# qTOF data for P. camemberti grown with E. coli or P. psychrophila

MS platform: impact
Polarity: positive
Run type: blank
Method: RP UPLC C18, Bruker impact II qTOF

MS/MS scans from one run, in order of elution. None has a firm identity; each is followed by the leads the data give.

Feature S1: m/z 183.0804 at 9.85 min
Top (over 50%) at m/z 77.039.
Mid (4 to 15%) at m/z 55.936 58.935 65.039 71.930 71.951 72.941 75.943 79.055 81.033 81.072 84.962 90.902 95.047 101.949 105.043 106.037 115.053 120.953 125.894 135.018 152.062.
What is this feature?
Tentatively Benzophenone, O=C(c1ccccc1)c1ccccc1 (C13H10O, [M+H]+).
Chance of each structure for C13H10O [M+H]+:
- Benzophenone, O=C(c1ccccc1)c1ccccc1 (0.56)
- other (0.44)
Fragment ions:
- 65.039 C5H5+ (loss of C8H6O)
- 77.039 C6H5+ (loss of C7H6O)
- 79.055 C6H7+ (loss of C7H4O)
- 81.033 C5H5O+ (loss of C8H6)
- 115.053 C9H7+ (loss of C4H4O)

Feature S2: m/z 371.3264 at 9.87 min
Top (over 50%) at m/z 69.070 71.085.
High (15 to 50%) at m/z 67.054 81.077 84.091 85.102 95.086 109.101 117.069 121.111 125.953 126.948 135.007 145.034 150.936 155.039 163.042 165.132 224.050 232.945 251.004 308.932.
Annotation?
Best ion formula, uncertain: C21H43N2O3+. Some main peaks are unassigned, so the spectrum may be mixed.

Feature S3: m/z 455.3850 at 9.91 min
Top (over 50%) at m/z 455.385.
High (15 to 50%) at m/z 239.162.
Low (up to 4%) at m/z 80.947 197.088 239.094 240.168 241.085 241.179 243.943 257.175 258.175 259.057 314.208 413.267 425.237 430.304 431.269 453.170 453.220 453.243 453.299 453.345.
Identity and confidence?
Best ion formula, uncertain: C26H51N2O4+. This scan alone may not settle the call.

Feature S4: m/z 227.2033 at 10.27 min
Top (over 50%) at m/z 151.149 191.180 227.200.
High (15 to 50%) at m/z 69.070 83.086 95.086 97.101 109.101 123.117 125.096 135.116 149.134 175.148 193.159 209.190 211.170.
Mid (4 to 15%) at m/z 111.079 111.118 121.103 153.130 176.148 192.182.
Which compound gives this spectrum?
Best ion formula, uncertain: C14H27O2+.
Chance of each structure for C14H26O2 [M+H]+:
- delta-Tetradecalactone, CCCCCCCCCC1CCCC(=O)O1 (0.23)
- gamma-Tetradecalactone, CCCCCCCCCCC1CCC(=O)O1 (0.07)
- other (0.70)
Fragment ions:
- 69.070 C5H9+ (loss of C9H18O2)
- 83.086 C6H11+ (loss of C8H16O2)
- 95.086 C7H11+ (loss of C7H16O2)
- 97.101 C7H13+ (loss of C7H14O2)
- 109.101 C8H13+ (loss of C6H14O2)
- 123.117 C9H15+ (loss of C5H12O2)
- 125.096 C8H13O+ (loss of C6H14O)
- 151.149 C11H19+ (loss of C3H8O2)
- 175.148 C13H19+ (loss of CH8O2)
- 191.180 C14H23+ (loss of 2 H2O)
- 193.159 C13H21O+ (loss of CH6O)
- 209.190 C14H25O+ (loss of H2O)
- 227.200 C14H27O2+ (precursor)

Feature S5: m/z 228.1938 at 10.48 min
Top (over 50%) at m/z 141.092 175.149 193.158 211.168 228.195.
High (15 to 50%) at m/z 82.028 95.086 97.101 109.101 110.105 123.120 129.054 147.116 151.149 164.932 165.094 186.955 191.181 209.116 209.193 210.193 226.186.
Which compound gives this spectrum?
C13H26NO2+; most likely C13H25NO2 as [M+H]+. No structure assigned.

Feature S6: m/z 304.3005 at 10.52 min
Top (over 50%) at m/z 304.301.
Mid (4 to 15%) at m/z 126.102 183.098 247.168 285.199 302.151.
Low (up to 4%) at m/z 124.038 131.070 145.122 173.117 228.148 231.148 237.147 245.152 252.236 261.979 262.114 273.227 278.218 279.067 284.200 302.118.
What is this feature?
Best ion formula, uncertain: C21H38N+. This scan alone may not settle the call.

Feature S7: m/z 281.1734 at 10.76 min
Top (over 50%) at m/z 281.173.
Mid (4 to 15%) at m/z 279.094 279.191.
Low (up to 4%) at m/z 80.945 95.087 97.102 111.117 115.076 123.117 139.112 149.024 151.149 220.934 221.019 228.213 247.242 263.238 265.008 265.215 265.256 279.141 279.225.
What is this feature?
Best ion formula, uncertain: C14H26NaO4+. This ion alone may not settle the call.

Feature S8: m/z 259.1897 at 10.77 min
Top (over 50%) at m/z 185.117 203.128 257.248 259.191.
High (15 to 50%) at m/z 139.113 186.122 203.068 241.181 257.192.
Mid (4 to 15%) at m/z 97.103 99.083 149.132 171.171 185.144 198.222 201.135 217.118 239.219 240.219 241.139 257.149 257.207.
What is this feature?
Best ion formula, uncertain: C14H27O4+.

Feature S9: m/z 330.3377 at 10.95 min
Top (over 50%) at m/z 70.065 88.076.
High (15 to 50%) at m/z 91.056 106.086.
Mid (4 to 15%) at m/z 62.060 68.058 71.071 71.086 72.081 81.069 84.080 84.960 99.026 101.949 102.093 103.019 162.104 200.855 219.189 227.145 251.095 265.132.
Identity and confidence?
Best ion formula, uncertain: C20H44NO2+.
Chance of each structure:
- 2-[hexadecyl(2-hydroxyethyl)amino]ethanol, CCCCCCCCCCCCCCCCN(CCO)CCO as [M+H]+ (0.29)
- ethyl stearate, CCCCCCCCCCCCCCCCCC(=O)OCC as [M+NH4]+ (0.03)
- eicosanoate, CCCCCCCCCCCCCCCCCCCC(=O)O as [M+NH4]+ (0.03)
- other (0.65)
Fragment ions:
- 62.060 C2H8NO+
- 70.065 C4H8N+
- 71.086 C5H11+
- 72.081 C4H10N+
- 81.069 C6H9+
- 88.076 C4H10NO+
- 106.086 C4H12NO2+

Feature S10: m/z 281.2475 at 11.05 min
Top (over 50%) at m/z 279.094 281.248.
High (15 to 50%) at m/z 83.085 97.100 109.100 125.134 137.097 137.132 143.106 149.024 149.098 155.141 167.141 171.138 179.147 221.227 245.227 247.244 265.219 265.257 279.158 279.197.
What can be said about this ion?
Best ion formula, uncertain: C18H33O2+. Some main peaks are unassigned, so the spectrum may be mixed.

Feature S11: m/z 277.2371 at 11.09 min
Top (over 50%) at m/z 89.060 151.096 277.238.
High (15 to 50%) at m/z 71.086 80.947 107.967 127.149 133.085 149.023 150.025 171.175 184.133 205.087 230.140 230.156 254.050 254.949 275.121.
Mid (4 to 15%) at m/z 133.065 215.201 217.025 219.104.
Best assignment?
Best ion formula, uncertain: C15H33O4+.

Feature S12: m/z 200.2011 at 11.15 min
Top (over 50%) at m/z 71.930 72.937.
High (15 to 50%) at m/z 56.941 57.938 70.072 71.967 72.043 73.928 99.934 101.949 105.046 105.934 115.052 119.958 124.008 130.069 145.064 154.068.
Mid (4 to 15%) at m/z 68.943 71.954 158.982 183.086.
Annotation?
Best ion formula, uncertain: C12H26NO+. Some main peaks are unassigned, so the spectrum may be mixed.

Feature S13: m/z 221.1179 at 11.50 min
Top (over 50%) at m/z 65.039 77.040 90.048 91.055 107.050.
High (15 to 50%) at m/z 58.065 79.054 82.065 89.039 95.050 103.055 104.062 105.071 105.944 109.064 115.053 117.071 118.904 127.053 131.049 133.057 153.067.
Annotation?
Composition C13H17O3+; not identified further.

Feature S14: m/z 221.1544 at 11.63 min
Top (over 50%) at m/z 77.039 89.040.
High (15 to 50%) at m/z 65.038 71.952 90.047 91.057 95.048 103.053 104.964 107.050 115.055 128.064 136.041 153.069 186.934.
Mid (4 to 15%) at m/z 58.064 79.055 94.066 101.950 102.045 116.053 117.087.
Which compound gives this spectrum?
Best ion formula, uncertain: C14H21O2+. Some main peaks are unassigned, so the spectrum may be mixed.

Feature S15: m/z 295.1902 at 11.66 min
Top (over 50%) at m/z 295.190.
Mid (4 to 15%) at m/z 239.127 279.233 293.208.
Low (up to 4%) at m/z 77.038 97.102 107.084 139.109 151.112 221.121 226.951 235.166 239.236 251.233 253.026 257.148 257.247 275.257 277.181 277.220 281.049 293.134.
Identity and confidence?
Composition C17H27O4+; not identified further. This scan alone may not settle the call.

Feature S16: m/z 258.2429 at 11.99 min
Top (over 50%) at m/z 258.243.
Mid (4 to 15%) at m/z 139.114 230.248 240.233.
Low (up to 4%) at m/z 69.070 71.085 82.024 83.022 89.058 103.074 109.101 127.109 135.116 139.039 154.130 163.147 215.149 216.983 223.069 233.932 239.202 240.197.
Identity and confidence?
Best ion formula, uncertain: C15H32NO2+.

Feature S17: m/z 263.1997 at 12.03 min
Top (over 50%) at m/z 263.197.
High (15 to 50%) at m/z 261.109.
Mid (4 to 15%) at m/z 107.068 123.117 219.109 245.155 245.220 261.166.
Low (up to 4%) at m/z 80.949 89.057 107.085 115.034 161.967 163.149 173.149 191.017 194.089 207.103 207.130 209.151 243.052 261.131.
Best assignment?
Best ion formula, uncertain: C15H28NaO2+. This ion alone may not settle the call.

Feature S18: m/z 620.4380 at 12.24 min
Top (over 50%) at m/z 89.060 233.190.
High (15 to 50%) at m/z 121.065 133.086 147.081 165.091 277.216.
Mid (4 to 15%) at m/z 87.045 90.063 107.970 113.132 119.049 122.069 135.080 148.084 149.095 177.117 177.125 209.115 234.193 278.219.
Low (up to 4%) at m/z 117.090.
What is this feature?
Best ion formula, uncertain: C32H62NO10+. This scan alone may not settle the call.
Chance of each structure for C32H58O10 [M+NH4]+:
- CCCCCCCCc1ccc(OCCOCCOCCOCCOCCOCCOCCOCCOCCO)cc1 (0.29)
- CC(C)CCCCCc1ccc(OCCOCCOCCOCCOCCOCCOCCOCCOCCO)cc1 (0.08)
- other (0.63)
Fragment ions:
- 87.045 C4H7O2+
- 89.060 C4H9O2+
- 113.132 C8H17+
- 119.049 C8H7O+
- 121.065 C8H9O+
- 133.086 C6H13O3+
- 135.080 C9H11O+
- 147.081 C10H11O+
- 165.091 C10H13O2+
- 233.190 C16H25O+
- 277.216 C18H29O2+

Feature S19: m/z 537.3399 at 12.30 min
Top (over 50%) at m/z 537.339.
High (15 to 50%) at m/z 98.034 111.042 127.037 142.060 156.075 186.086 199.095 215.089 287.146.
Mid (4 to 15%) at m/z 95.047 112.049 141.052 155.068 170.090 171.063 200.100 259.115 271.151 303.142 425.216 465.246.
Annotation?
[M+Na]+ of C28H50O8, probably CC(C)(C)CC(C)(C)c1ccc(OCCOCCOCCOCCOCCOCCOCCO)cc1.
Chance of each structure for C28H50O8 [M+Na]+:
- CC(C)(C)CC(C)(C)c1ccc(OCCOCCOCCOCCOCCOCCOCCO)cc1 (0.71)
- other (0.29)
Fragment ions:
- 95.047 C4H8NaO+
- 111.042 C4H8NaO2+
- 127.037 C4H8NaO3+
- 141.052 C5H10NaO3+
- 155.068 C6H12NaO3+
- 171.063 C6H12NaO4+
- 199.095 C8H16NaO4+
- 215.089 C8H16NaO5+
- 259.115 C10H20NaO6+
- 271.151 C12H24NaO5+
- 287.146 C12H24NaO6+
- 303.142 C12H24NaO7+
- 425.216 C20H34NaO8+ (loss of C8H16)
- 465.246 C23H38NaO8+ (loss of C5H12)
- 537.339 C28H50NaO8+ (precursor)

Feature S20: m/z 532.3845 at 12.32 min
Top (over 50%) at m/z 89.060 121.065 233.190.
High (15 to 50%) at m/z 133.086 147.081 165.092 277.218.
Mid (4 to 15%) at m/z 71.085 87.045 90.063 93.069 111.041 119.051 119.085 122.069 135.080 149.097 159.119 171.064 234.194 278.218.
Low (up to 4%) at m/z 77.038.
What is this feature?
[M+NH4]+ of C28H50O8, probably CC(C)(C)CC(C)(C)c1ccc(OCCOCCOCCOCCOCCOCCOCCO)cc1.
Chance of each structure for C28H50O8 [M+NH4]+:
- CC(C)(C)CC(C)(C)c1ccc(OCCOCCOCCOCCOCCOCCOCCO)cc1 (0.74)
- other (0.26)
Fragment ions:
- 71.085 C5H11+ (piece *CC(C)(C)C)
- 87.045 C4H7O2+
- 93.069 C7H9+
- 119.085 C9H11+
- 121.065 C8H9O+
- 135.080 C9H11O+
- 147.081 C10H11O+
- 149.097 C10H13O+
- 165.092 C10H13O2+
- 233.190 C16H25O+ (piece *CCOc1ccc(C(C)(C)CC(C)(C)C)cc1)

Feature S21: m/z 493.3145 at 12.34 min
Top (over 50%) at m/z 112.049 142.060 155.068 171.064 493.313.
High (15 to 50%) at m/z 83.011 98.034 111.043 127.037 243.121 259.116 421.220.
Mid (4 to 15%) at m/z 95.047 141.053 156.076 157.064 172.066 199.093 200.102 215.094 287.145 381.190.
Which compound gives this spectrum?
Tentatively CC(C)(C)CC(C)(C)c1ccc(OCCOCCOCCOCCOCCOCCO)cc1 (C26H46O7, [M+Na]+).
Chance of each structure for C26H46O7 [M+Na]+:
- CC(C)(C)CC(C)(C)c1ccc(OCCOCCOCCOCCOCCOCCO)cc1 (0.63)
- other (0.37)
Fragment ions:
- 83.011 C2H4NaO2+
- 95.047 C4H8NaO+
- 127.037 C4H8NaO3+
- 141.053 C5H10NaO3+
- 155.068 C6H12NaO3+
- 157.064 C11H9O+
- 171.064 C6H12NaO4+
- 243.121 C10H20NaO5+
- 259.116 C10H20NaO6+
- 287.145 C12H24NaO6+
- 381.190 C18H30NaO7+ (loss of C8H16)
- 421.220 C21H34NaO7+ (loss of C5H12)
- 493.313 C26H46NaO7+ (precursor)

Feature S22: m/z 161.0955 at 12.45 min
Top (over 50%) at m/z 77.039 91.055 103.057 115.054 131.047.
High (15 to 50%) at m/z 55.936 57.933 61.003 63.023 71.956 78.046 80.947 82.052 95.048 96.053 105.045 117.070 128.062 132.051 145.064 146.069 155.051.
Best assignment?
Best ion formula, uncertain: C11H13O+. Some main peaks are unassigned, so the spectrum may be mixed.
